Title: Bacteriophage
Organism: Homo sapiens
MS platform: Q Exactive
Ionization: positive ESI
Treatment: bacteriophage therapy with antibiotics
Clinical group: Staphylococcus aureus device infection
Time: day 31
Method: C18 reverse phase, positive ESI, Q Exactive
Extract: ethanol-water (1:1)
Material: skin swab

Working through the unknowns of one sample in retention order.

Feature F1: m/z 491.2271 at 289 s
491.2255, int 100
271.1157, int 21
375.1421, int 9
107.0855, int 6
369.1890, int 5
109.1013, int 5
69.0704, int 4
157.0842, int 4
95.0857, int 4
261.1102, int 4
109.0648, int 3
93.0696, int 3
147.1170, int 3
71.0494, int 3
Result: C24H36NaO9+; most likely C24H36O9 as [M+Na]+. No structure assigned. This scan alone may not settle the call.
Peaks:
- 491.2255: C24H36NaO9+ (precursor)
- 375.1421: C18H24NaO7+
- 369.1890: C17H30NaO7+
- 271.1157: C11H20NaO6+
- 261.1102: C13H18NaO4+
- 157.0842: C6H14NaO3+
- 147.1170: C11H15+
- 109.1013: C8H13+
- 109.0648: C7H9O+
- 107.0855: C8H11+
- 95.0857: C7H11+
- 93.0696: C7H9+
- 71.0494: C4H7O+
- 69.0704: C5H9+

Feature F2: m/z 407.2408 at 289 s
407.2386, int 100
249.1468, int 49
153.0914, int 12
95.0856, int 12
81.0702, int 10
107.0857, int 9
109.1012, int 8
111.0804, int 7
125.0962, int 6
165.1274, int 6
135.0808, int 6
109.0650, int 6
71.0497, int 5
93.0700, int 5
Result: Fragments with one fitting formula: 165.1274 C11H17O+, 153.0914 C9H13O2+, 135.0808 C9H11O+, 125.0962 C8H13O+, 111.0804 C7H11O+, 109.1012 C8H13+, 109.0650 C7H9O+, 107.0857 C8H11+, 95.0856 C7H11+, 93.0700 C7H9+, 81.0702 C6H9+, 71.0497 C4H7O+. Candidate ion formulas, none certain: C21H36NaO6+ (88% of fragment height).

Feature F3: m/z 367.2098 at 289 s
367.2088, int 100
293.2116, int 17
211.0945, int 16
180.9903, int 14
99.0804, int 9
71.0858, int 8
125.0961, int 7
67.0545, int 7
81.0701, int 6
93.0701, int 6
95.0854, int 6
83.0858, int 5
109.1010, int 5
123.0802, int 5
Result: C18H32NaO6+; most likely C18H32O6 as [M+Na]+. No structure assigned.
Peaks:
- 367.2088: C18H32NaO6+ (precursor)
- 293.2116: C18H29O3+
- 211.0945: C9H16NaO4+
- 125.0961: C8H13O+
- 123.0802: C8H11O+
- 109.1010: C8H13+
- 99.0804: C6H11O+
- 95.0854: C7H11+
- 93.0701: C7H9+
- 83.0858: C6H11+
- 81.0701: C6H9+
- 71.0858: C5H11+
- 67.0545: C5H7+

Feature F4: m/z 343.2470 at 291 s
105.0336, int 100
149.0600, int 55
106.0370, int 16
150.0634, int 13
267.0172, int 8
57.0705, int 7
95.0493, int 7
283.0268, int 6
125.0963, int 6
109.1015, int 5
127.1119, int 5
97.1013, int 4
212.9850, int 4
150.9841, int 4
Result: Fragments with one fitting formula: 125.0963 C8H13O+, 109.1015 C8H13+, 95.0493 C6H7O+, 57.0705 C4H9+.

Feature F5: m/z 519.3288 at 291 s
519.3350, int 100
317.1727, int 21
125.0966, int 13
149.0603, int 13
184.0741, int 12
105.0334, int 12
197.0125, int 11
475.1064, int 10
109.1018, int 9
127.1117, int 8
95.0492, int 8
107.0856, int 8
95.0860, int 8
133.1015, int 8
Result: Fragments with one fitting formula: 133.1015 C10H13+, 127.1117 C8H15O+, 125.0966 C8H13O+, 109.1018 C8H13+, 107.0856 C8H11+, 105.0334 C7H5O+, 95.0860 C7H11+, 95.0492 C6H7O+. Possible markers: 105.0334 (benzoyl).

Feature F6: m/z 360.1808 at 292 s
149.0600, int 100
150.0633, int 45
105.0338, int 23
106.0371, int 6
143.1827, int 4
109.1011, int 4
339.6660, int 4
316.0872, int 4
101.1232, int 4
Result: Tentative composition C20H26NO5+. Another ion of the same compound would help confirm this.
Peaks:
- 149.0600: C9H9O2+
- 109.1011: C8H13+
- 105.0338: C7H5O+

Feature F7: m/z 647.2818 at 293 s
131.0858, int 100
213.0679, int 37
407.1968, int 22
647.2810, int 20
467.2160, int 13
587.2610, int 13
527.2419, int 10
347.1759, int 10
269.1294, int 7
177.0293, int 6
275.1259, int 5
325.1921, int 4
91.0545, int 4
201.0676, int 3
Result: Losses from the precursor: C2H4O2 to 587.2610. Fragments with one fitting formula: 131.0858 C10H11+.

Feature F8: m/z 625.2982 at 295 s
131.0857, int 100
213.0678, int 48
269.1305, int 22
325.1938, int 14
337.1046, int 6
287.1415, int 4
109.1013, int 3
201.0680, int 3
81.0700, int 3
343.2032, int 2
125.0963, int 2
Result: Fragments with one fitting formula: 131.0857 C10H11+. Candidate ion formulas, none certain: C28H50O13P+ (95% of fragment height); C33H46NaO10+ (92% of fragment height).

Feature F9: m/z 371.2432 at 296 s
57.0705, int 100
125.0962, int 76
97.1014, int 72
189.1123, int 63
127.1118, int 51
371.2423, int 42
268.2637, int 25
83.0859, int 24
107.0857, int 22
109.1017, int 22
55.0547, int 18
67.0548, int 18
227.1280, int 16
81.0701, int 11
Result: Tentative composition C20H35O6+.
Peaks:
- 371.2423: C20H35O6+ (precursor)
- 227.1280: C12H19O4+
- 189.1123: C9H17O4+
- 127.1118: C8H15O+
- 125.0962: C8H13O+
- 109.1017: C8H13+
- 107.0857: C8H11+
- 97.1014: C7H13+
- 83.0859: C6H11+
- 81.0701: C6H9+
- 67.0548: C5H7+
- 57.0705: C4H9+
- 55.0547: C4H7+

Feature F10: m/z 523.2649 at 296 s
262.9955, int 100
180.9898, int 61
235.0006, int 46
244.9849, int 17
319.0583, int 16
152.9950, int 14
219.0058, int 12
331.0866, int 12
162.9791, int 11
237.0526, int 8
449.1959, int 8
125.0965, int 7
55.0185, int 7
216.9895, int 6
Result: Tentative composition C24H44O10P+.
Possible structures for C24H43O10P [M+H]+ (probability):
- CCCCOC(=O)CC(C(=O)OCCCC)P(=O)(O)C(CC(=O)OCCCC)C(=O)OCCCC (in silico), p=0.22
- something else, p=0.78
Peaks:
- 262.9955: C8H8O8P+
- 244.9849: C8H6O7P+
- 237.0526: C8H14O6P+
- 235.0006: C7H8O7P+
- 219.0058: C7H8O6P+
- 216.9895: C7H6O6P+
- 180.9898: C4H6O6P+
- 162.9791: C4H4O5P+
- 152.9950: C3H6O5P+
- 125.0965: C8H13O+
- 55.0185: C3H3O+

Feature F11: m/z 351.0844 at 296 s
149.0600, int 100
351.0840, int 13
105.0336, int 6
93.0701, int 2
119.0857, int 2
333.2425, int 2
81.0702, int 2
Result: Tentative composition C18H16NaO6+.
Peaks:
- 351.0840: C18H16NaO6+ (precursor)
- 149.0600: C9H9O2+
- 105.0336: C7H5O+

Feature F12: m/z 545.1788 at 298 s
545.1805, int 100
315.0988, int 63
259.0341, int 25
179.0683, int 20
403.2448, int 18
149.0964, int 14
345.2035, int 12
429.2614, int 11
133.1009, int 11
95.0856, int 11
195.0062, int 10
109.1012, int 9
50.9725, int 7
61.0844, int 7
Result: Fragments with one fitting formula: 149.0964 C10H13O+, 109.1012 C8H13+, 95.0856 C7H11+.

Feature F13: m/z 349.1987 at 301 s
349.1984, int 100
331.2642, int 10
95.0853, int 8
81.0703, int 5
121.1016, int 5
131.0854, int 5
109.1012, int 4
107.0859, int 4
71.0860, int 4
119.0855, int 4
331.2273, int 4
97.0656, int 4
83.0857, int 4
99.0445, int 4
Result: Tentative composition C18H30NaO5+. Another ion of the same compound would help confirm this.
Peaks:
- 349.1984: C18H30NaO5+ (precursor)
- 131.0854: C10H11+
- 121.1016: C9H13+
- 119.0855: C9H11+
- 109.1012: C8H13+
- 107.0859: C8H11+
- 99.0445: C5H7O2+
- 97.0656: C6H9O+
- 95.0853: C7H11+
- 83.0857: C6H11+
- 81.0703: C6H9+
- 71.0860: C5H11+

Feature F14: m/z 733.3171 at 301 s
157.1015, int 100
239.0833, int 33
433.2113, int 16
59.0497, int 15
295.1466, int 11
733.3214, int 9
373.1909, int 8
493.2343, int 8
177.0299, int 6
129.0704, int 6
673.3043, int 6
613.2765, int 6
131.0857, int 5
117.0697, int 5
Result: Fragments with one fitting formula: 157.1015 C12H13+, 131.0857 C10H11+, 129.0704 C10H9+, 59.0497 C3H7O+.

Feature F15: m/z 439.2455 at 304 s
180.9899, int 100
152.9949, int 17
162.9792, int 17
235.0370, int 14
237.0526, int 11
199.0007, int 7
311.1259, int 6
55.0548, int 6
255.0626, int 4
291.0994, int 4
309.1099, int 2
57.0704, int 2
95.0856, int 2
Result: C20H40O8P+; most likely C20H39O8P as [M+H]+. No structure assigned.
Possible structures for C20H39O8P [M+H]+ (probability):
- CCCCOC(=O)C(CC(=O)OCCCCO)P(=O)(OCCCC)OCCCC (in silico), p=0.12
- CCCCOC(=O)C(CC(=O)OCC(O)CC)P(=O)(OCCCC)OCCCC (in silico), p=0.03
- something else, p=0.85
Peaks:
- 311.1259: C12H24O7P+
- 255.0626: C8H16O7P+
- 237.0526: C8H14O6P+
- 235.0370: C8H12O6P+
- 199.0007: C4H8O7P+
- 180.9899: C4H6O6P+
- 162.9792: C4H4O5P+
- 152.9949: C3H6O5P+
- 55.0548: C4H7+

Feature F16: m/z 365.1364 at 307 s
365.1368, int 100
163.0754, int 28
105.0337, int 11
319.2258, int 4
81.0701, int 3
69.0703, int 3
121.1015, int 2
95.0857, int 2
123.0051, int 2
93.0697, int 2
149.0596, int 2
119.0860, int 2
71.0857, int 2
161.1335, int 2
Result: Tentatively Di(propylene glycol) dibenzoate, CC(COCC(C)OC(=O)c1ccccc1)OC(=O)c1ccccc1 (C20H22O5, [M+Na]+).
Possible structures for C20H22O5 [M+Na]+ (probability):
- Di(propylene glycol) dibenzoate, CC(COCC(C)OC(=O)c1ccccc1)OC(=O)c1ccccc1, p=0.53
- 3-(3-benzoyloxypropoxy)propyl benzoate, O=C(OCCCOCCCOC(=O)c1ccccc1)c1ccccc1, p=0.07
- something else, p=0.40
Peaks:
- 365.1368: C20H22NaO5+ (precursor)
- 163.0754: C10H11O2+
- 161.1335: C12H17+
- 149.0596: C9H9O2+
- 123.0051: C4H4NaO3+
- 121.1015: C9H13+
- 119.0860: C9H11+
- 105.0337: C7H5O+
- 95.0857: C7H11+
- 93.0697: C7H9+
- 81.0701: C6H9+
- 71.0857: C5H11+
- 69.0703: C5H9+

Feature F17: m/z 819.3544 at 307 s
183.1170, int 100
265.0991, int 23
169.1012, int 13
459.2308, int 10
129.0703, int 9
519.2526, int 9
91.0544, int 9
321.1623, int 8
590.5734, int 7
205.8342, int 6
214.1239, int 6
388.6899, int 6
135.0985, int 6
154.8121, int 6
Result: Fragments with one fitting formula: 169.1012 C13H13+, 129.0703 C10H9+, 91.0544 C7H7+.

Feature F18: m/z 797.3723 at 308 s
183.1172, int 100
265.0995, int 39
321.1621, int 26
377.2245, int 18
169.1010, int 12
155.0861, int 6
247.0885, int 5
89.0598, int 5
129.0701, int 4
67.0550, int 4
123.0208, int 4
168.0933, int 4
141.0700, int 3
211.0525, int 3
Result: Fragments with one fitting formula: 169.1010 C13H13+, 155.0861 C12H11+.

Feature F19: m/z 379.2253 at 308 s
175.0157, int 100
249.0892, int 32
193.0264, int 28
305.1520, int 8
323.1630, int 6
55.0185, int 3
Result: Candidate ion formulas, none certain: C18H36O6P+ (88% of fragment height).

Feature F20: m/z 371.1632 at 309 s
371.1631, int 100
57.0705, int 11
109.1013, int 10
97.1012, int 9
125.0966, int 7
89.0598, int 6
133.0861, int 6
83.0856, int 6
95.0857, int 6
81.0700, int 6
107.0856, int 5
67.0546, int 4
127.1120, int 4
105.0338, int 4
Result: Fragments with one fitting formula: 133.0861 C6H13O3+, 127.1120 C8H15O+, 125.0966 C8H13O+, 109.1013 C8H13+, 107.0856 C8H11+, 97.1012 C7H13+, 95.0857 C7H11+, 89.0598 C4H9O2+, 83.0856 C6H11+, 81.0700 C6H9+, 67.0546 C5H7+, 57.0705 C4H9+. Possible markers: 133.0861 (polyethylene glycol unit), 89.0598 (polyethylene glycol unit). Candidate ion formulas, none certain: C18H28O6P+ (91% of fragment height).

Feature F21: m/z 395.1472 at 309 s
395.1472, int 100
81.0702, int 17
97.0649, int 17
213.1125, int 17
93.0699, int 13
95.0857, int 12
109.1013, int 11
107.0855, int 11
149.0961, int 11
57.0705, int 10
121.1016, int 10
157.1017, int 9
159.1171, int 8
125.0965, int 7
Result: Tentative composition C21H24NaO6+.
Peaks:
- 395.1472: C21H24NaO6+ (precursor)
- 213.1125: C11H17O4+
- 159.1171: C12H15+
- 157.1017: C12H13+
- 149.0961: C10H13O+
- 125.0965: C8H13O+
- 121.1016: C9H13+
- 109.1013: C8H13+
- 107.0855: C8H11+
- 97.0649: C6H9O+
- 95.0857: C7H11+
- 93.0699: C7H9+
- 81.0702: C6H9+
- 57.0705: C4H9+

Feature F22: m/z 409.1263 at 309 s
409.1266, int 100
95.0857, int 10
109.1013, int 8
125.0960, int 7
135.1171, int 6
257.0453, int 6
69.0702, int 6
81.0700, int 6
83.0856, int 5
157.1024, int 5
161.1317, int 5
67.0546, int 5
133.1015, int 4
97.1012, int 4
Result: Tentative composition C21H22NaO7+.
Peaks:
- 409.1266: C21H22NaO7+ (precursor)
- 257.0453: C14H9O5+
- 157.1024: C12H13+
- 135.1171: C10H15+
- 133.1015: C10H13+
- 125.0960: C8H13O+
- 109.1013: C8H13+
- 97.1012: C7H13+
- 95.0857: C7H11+
- 83.0856: C6H11+
- 81.0700: C6H9+
- 69.0702: C5H9+
- 67.0546: C5H7+

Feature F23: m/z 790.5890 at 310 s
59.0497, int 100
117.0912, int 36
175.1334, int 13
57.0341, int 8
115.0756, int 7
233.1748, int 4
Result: [M+NH4]+ of C39H80O14, probably CC(O)COC(C)COC(C)COC(C)COC(C)COC(C)COC(C)COC(C)COC(C)COC(C)COC(C)COC(C)COC(C)CO.
Possible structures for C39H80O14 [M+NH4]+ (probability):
- CC(O)COC(C)COC(C)COC(C)COC(C)COC(C)COC(C)COC(C)COC(C)COC(C)COC(C)COC(C)COC(C)CO, p=0.77
- something else, p=0.23
Peaks:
- 233.1748: C12H25O4+
- 175.1334: C9H19O3+
- 117.0912: C6H13O2+
- 115.0756: C6H11O2+
- 59.0497: C3H7O+
- 57.0341: C3H5O+

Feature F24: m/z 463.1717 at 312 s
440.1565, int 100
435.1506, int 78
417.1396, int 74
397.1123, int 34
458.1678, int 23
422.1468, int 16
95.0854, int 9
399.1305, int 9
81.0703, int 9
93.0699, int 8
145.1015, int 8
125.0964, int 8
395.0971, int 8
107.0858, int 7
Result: Fragments with one fitting formula: 145.1015 C11H13+, 125.0964 C8H13O+, 107.0858 C8H11+, 95.0854 C7H11+, 93.0699 C7H9+, 81.0703 C6H9+.

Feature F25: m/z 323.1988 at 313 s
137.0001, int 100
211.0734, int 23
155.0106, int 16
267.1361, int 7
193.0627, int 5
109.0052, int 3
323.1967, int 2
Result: [M+H]+ of C15H31O5P, probably butyl 3-dibutoxyphosphorylpropanoate, CCCCOC(=O)CCP(=O)(OCCCC)OCCCC.
Possible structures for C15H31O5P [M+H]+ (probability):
- butyl 3-dibutoxyphosphorylpropanoate, CCCCOC(=O)CCP(=O)(OCCCC)OCCCC, p=0.73
- something else, p=0.27
Peaks:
- 323.1967: C15H32O5P+ (precursor)
- 267.1361: C11H24O5P+
- 211.0734: C7H16O5P+
- 193.0627: C7H14O4P+
- 155.0106: C3H8O5P+
- 137.0001: C3H6O4P+

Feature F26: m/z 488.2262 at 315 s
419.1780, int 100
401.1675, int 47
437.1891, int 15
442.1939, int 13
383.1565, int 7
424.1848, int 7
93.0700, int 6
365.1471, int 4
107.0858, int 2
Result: Fragments with one fitting formula: 93.0700 C7H9+. Candidate ion formulas, none certain: C19H39NO11P+ (82% of fragment height).

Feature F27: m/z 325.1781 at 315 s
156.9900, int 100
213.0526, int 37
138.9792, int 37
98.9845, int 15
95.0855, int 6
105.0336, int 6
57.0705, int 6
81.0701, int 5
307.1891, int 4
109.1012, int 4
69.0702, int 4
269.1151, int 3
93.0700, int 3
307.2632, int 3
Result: C14H30O6P+; most likely C14H29O6P as [M+H]+. No structure assigned.
Peaks:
- 213.0526: C6H14O6P+
- 156.9900: C2H6O6P+
- 138.9792: C2H4O5P+
- 109.1012: C8H13+
- 105.0336: C7H5O+
- 98.9845: H4O4P+
- 95.0855: C7H11+
- 81.0701: C6H9+
- 57.0705: C4H9+

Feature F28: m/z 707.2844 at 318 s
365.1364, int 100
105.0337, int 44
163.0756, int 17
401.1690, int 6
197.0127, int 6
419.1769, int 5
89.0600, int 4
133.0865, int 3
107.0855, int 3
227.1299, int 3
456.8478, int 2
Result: Tentatively Di(propylene glycol) dibenzoate, CC(COCC(C)OC(=O)c1ccccc1)OC(=O)c1ccccc1 (C20H22O5, [2M+Na]+). Another ion of the same compound would help confirm this.
Peaks:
- 365.1364: C20H22NaO5+
- 163.0756: C10H11O2+
- 105.0337: C7H5O+

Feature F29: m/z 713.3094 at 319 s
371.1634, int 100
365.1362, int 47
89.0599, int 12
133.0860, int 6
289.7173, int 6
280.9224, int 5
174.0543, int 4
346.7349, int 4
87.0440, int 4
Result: Fragments with one fitting formula: 133.0860 C6H13O3+, 89.0599 C4H9O2+.
